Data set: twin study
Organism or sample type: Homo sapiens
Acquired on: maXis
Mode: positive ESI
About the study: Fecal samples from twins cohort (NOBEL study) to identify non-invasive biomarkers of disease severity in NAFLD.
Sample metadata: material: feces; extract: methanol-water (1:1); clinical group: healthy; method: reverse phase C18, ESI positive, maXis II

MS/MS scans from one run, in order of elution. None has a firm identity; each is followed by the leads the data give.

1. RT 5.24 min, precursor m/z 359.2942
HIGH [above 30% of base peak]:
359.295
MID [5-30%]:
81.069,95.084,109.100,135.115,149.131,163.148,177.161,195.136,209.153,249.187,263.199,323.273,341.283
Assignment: [M+H-H2O]+ of C24H40O3; best candidate, uncertain: Lithocholic acid, CC(CCC(=O)O)C1CCC2C3CCC4CC(O)CCC4(C)C3CCC12C. Likely class: Steroids and steroid derivatives. (p = 0.52).
Ranked candidates for C24H40O3 [M+H-H2O]+: Lithocholic acid, CC(CCC(=O)O)C1CCC2C3CCC4CC(O)CCC4(C)C3CCC12C: 0.52; CC(CCC(=O)O)C1CCC2C3CCC4(O)CCCCC4(C)C3CCC12C: 0.04; CC(CCC(=O)O)C1CCC2C3CCC4CCCC(O)C4(C)C3CCC12C: 0.04; something else: 0.40
Annotated peaks: 81.069 C6H9+; 95.084 C7H11+; 135.115 C10H15+; 163.148 C12H19+; 195.136 C12H19O2+; 209.153 C13H21O2+; 263.199 C17H27O2+; 323.273 C24H35+; 341.283 C24H37O+; 359.295 C24H39O2+ (precursor)

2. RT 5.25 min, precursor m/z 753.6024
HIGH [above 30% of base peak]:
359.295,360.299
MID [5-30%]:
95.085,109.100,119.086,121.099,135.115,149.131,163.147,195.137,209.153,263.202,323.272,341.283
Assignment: The ion is C48H81O6+. Likely class: Steroids and steroid derivatives. (p = 1.00).
Annotated peaks: 95.085 C7H11+; 109.100 C8H13+; 135.115 C10H15+; 149.131 C11H17+; 163.147 C12H19+; 195.137 C12H19O2+; 209.153 C13H21O2+; 323.272 C24H35+; 341.283 C24H37O+

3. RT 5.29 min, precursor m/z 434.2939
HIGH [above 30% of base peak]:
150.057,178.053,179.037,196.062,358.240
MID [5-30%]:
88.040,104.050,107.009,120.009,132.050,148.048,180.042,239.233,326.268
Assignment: Tentatively CCCCCCCCCCCCCCCC(=O)NC(CSCC(O)CO)C(=O)O or a related isomer (C22H43NO5S, [M+H]+). (p = 0.57).
Ranked candidates for C22H43NO5S [M+H]+: CCCCCCCCCCCCCCCC(=O)NC(CSCC(O)CO)C(=O)O: 0.57; CCCCCCCCCCCCCCCC(=O)NC(CSC(CO)CO)C(=O)O: 0.04; something else: 0.39
Annotated peaks: 150.057 C5H12NO2S+; 178.053 C6H12NO3S+; 179.037 C6H11O4S+; 196.062 C6H14NO4S+; 326.268 C19H36NO3+; 358.240 C19H36NO3S+

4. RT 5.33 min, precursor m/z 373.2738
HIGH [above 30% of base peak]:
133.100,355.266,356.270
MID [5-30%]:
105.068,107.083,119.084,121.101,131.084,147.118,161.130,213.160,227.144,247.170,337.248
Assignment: The ion is C24H37O3+.

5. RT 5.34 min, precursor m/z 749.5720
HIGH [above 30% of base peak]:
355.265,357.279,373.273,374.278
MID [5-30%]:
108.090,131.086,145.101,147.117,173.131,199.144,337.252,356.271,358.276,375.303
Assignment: Tentative composition C48H77O6+. A better scan would help confirm this. (p = 0.75).
Annotated peaks: 145.101 C11H13+; 173.131 C13H17+; 337.252 C24H33O+; 357.279 C24H37O2+; 373.273 C24H37O3+; 375.303 C28H39+

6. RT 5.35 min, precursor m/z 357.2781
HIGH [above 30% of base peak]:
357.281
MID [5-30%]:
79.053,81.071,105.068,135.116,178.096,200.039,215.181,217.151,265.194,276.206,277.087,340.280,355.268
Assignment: Fragments with one fitting formula: 135.116 C10H15+, 79.053 C6H7+. Formula: undetermined. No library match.

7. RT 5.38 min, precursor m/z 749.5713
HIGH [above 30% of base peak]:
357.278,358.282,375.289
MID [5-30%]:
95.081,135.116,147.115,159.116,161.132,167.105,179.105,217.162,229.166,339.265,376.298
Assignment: Tentative composition C48H77O6+. (p = 0.70).
Annotated peaks: 135.116 C10H15+; 147.115 C11H15+; 159.116 C12H15+; 161.132 C12H17+; 167.105 C10H15O2+; 179.105 C11H15O2+; 339.265 C24H35O+; 357.278 C24H37O2+; 375.289 C24H39O3+

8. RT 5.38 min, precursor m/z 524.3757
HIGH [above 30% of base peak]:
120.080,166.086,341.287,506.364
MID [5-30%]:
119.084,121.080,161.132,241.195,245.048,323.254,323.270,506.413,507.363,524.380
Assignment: Tentative composition C33H50NO4+.

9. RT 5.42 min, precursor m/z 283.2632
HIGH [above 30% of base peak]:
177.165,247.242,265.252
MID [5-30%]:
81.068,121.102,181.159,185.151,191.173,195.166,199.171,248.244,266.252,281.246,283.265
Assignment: The ion is C18H35O2+.

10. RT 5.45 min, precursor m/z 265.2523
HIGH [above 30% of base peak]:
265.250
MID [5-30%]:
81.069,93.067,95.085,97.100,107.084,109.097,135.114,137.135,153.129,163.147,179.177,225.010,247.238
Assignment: The ion is C18H33O+.

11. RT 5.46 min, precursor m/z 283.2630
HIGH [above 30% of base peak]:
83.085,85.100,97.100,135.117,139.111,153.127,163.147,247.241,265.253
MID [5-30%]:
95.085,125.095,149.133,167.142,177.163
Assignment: Ion C18H35O2+, likely [M+H]+ of C18H34O2; structure open. Likely class: Fatty Acyls. (p = 0.71).
Annotated peaks: 83.085 C6H11+; 85.100 C6H13+; 95.085 C7H11+; 125.095 C8H13O+; 135.117 C10H15+; 139.111 C9H15O+; 149.133 C11H17+; 153.127 C10H17O+; 167.142 C11H19O+; 247.241 C18H31+

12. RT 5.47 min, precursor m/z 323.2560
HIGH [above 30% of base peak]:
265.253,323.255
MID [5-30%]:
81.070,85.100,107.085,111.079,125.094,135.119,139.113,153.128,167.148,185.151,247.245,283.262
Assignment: Tentative composition C20H35O3+. A better scan would help confirm this.

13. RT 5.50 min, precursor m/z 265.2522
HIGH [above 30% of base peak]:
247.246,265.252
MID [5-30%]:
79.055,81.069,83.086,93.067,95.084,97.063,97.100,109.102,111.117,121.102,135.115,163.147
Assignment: The ion is C18H33O+. A better scan would help confirm this.

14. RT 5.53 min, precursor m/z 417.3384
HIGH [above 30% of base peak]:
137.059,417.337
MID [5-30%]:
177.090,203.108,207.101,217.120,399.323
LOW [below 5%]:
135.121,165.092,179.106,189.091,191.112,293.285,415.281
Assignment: The ion is C27H45O3+. A better scan would help confirm this. (p = 0.91).
Annotated peaks: 137.059 C8H9O2+; 177.090 C11H13O2+; 179.106 C11H15O2+; 189.091 C12H13O2+; 207.101 C12H15O3+; 399.323 C27H43O2+; 417.337 C27H45O3+ (precursor)

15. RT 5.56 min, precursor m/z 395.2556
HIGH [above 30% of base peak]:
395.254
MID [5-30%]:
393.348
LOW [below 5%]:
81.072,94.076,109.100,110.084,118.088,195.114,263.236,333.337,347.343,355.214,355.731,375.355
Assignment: The ion is C24H36NaO3+. This ion alone may not settle the call.

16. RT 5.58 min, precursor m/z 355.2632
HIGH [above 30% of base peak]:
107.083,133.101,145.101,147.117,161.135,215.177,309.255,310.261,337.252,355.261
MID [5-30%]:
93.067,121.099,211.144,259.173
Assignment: The ion is C24H35O2+.

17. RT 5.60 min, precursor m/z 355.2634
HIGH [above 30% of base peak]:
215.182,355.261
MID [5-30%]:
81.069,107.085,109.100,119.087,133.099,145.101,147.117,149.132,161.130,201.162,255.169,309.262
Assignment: The ion is C24H35O2+.

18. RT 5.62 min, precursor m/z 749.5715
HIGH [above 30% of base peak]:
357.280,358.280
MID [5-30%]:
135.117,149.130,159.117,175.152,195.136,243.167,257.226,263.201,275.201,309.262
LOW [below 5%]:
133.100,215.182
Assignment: Tentative composition C48H77O6+. A better scan would help confirm this.

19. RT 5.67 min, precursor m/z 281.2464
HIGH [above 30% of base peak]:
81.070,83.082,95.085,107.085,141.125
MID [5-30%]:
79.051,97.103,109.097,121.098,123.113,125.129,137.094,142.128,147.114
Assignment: The ion is C18H33O2+. A better scan would help confirm this. Much of the strong signal is not assigned to this ion.

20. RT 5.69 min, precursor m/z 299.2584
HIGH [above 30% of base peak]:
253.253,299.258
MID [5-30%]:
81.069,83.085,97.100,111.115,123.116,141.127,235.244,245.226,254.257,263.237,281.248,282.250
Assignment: Ion C18H35O3+, likely [M+H]+ of C18H34O3; structure open.

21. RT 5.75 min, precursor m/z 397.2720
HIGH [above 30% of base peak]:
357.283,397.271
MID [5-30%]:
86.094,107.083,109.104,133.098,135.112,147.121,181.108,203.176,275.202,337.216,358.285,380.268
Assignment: Fragments with one fitting formula: 135.112 C5H15N2O2+. Formula: undetermined. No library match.

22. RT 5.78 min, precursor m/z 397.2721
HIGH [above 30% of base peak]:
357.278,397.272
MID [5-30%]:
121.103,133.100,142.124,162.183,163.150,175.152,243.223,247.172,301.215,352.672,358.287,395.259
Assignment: Fragments with one fitting formula: 133.100 C10H13+. Formula: undetermined. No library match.

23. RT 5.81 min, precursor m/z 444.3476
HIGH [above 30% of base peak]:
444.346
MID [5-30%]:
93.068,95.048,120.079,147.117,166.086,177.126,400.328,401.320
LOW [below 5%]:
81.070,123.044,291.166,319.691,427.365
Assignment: Tentative composition C28H46NO3+.

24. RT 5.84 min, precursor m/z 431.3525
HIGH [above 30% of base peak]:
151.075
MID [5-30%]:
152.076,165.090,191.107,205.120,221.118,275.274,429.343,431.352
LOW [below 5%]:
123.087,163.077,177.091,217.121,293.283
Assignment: Tentative composition C28H47O3+. A better scan would help confirm this. (p = 0.88).
Annotated peaks: 151.075 C9H11O2+; 165.090 C10H13O2+; 177.091 C11H13O2+; 191.107 C12H15O2+; 205.120 C13H17O2+; 217.121 C14H17O2+; 293.283 C20H37O+; 431.352 C28H47O3+ (precursor)

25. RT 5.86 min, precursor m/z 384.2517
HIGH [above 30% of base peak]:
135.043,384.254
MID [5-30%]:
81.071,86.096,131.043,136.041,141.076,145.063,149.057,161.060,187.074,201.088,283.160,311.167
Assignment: Fragments with one fitting formula: 141.076 C5H9N4O+, 86.096 C5H12N+. Often a marker: 86.096 (leucine or isoleucine immonium); isomers are possible. Formula: undetermined. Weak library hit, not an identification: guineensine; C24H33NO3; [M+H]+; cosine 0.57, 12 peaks.

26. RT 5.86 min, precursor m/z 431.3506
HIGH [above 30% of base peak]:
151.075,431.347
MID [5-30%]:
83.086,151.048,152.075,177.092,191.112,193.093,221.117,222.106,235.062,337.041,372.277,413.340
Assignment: Tentative composition C28H47O3+. (p = 0.90).
Annotated peaks: 83.086 C6H11+; 151.075 C9H11O2+; 221.117 C13H17O3+; 413.340 C28H45O2+; 431.347 C28H47O3+ (precursor)

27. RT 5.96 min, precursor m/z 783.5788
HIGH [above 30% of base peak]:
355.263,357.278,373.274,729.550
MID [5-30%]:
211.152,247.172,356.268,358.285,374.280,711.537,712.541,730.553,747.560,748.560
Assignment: Tentatively CC(CCC(=O)O)C1CCC2C3C(O)CC4CC(OC(=O)CCC(C)C5CCC6C7C(O)CC8CC(O)CCC8(C)C7CC(O)C56C)CCC4(C)C3CCC12C or a related isomer (C48H78O8, [M+H]+). (p = 0.51).
Ranked candidates for C48H78O8 [M+H]+: CC(CCC(=O)O)C1CCC2C3C(O)CC4CC(OC(=O)CCC(C)C5CCC6C7C(O)CC8CC(O)CCC8(C)C7CC(O)C56C)CCC4(C)C3CCC12C: 0.23; CC(CCC(=O)OC1CCC2(C)C(C1)CC(O)C1C2CC(O)C2(C)C(C(C)CCC(=O)O)CCC12)C1CCC2C3CCC4CC(O)CCC4(C)C3CC(O)C12C: 0.12; CC(CCC(=O)OC1CCC2(C)C(C1)CC(O)C1C2CC(O)C2(C)C(C(C)CCC(=O)O)CCC12)C1CCC2C3C(O)CC4CC(O)CCC4(C)C3CCC12C: 0.07; something else: 0.58
Annotated peaks: 355.263 C24H35O2+; 357.278 C24H37O2+; 358.285 C24H38O2+•; 748.560 C48H76O6+•

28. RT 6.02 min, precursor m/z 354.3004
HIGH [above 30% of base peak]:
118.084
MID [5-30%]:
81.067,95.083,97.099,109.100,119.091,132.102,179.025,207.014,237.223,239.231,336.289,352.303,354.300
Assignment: The ion is C21H40NO3+. Much of the strong signal is not assigned to this ion.

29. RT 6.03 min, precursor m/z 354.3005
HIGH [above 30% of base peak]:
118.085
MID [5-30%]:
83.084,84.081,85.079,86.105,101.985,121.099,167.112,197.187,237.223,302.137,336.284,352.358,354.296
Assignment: A weak lead: FA 16:1 amide of valine, C21H39NO3, [M+H]+. (p = 0.50).
Annotated peaks: 83.084 C6H11+; 84.081 C5H10N+; 118.085 C5H12NO2+; 354.296 C21H40NO3+ (precursor)
